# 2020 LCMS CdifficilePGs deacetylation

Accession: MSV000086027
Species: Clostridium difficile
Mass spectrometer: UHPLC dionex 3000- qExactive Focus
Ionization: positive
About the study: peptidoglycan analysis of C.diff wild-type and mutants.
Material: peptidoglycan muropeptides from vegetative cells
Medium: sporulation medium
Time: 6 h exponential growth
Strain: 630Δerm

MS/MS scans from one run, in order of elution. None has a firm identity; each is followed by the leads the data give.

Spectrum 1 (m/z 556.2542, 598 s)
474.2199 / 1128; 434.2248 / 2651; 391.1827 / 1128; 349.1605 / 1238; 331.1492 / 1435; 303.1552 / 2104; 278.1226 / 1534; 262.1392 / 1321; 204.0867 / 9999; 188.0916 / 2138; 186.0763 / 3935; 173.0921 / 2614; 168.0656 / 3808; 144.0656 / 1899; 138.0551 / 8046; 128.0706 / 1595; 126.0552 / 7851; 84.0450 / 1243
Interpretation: Fragments with one fitting formula: 173.0921 C7H13N2O3+, 168.0656 C8H10NO3+, 144.0656 C6H10NO3+, 138.0551 C7H8NO2+, 128.0706 C6H10NO2+, 126.0552 C6H8NO2+, 84.0450 C4H6NO+.

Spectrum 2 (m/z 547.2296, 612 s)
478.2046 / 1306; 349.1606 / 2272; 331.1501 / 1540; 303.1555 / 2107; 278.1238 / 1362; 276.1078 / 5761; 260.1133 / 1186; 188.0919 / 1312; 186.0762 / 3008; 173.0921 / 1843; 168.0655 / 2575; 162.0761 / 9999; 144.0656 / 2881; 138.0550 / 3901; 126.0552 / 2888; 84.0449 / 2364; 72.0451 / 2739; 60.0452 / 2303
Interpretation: Fragments with one fitting formula: 173.0921 C7H13N2O3+, 144.0656 C6H10NO3+, 138.0550 C7H8NO2+, 126.0552 C6H8NO2+, 84.0449 C4H6NO+, 72.0451 C3H6NO+, 60.0452 C2H6NO+.

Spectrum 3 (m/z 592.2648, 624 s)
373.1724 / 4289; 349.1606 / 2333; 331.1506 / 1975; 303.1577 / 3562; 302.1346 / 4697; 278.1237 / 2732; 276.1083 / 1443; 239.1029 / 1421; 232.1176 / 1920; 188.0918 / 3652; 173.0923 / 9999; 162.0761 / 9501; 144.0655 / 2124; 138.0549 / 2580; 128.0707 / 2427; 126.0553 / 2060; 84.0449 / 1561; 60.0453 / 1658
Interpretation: Fragments with one fitting formula: 173.0923 C7H13N2O3+, 144.0655 C6H10NO3+, 128.0707 C6H10NO2+, 126.0553 C6H8NO2+, 84.0449 C4H6NO+.

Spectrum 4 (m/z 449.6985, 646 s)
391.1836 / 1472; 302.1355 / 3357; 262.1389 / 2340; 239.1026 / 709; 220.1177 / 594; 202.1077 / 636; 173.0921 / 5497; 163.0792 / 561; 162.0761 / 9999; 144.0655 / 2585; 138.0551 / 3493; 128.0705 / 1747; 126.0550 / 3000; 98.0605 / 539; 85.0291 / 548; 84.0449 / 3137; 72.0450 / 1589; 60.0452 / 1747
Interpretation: Fragments with one fitting formula: 173.0921 C7H13N2O3+, 144.0655 C6H10NO3+, 138.0551 C7H8NO2+, 126.0550 C6H8NO2+, 98.0605 C5H8NO+, 85.0291 C4H5O2+, 84.0449 C4H6NO+, 72.0450 C3H6NO+, 60.0452 C2H6NO+.

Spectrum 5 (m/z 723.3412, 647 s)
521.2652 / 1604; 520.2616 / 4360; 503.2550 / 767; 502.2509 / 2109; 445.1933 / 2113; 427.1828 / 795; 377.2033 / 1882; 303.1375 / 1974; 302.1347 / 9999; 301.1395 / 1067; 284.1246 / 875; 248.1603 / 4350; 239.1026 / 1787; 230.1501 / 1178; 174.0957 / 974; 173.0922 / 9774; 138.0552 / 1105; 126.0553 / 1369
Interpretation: Tentative formulas, best first: C36H47N6O10+, score 0.18. Fragments with one fitting formula: 173.0922 C7H13N2O3+, 138.0552 C7H8NO2+, 126.0553 C6H8NO2+.

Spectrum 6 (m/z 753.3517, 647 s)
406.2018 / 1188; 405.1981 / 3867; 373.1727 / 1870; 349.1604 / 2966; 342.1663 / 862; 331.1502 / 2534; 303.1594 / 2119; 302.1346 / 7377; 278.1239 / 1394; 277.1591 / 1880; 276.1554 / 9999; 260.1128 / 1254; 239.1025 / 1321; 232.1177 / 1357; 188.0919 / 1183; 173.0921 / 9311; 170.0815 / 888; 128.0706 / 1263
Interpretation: Fragments with one fitting formula: 173.0921 C7H13N2O3+, 170.0815 C8H12NO3+, 128.0706 C6H10NO2+.

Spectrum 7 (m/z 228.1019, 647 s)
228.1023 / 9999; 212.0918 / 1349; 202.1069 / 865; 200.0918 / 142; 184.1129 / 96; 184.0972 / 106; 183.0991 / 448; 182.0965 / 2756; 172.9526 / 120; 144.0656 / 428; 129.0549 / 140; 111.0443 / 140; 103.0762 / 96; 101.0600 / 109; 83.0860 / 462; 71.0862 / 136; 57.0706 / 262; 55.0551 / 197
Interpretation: Ion C14H14NO2+, likely [M+H]+ of C14H13NO2; structure open.

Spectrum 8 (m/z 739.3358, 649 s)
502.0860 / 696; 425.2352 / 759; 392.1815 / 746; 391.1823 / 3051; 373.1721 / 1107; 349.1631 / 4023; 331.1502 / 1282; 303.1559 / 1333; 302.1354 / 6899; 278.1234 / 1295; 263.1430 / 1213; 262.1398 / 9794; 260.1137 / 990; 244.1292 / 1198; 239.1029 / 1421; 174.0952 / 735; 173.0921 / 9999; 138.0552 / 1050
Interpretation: Fragments with one fitting formula: 173.0921 C7H13N2O3+, 138.0552 C7H8NO2+.
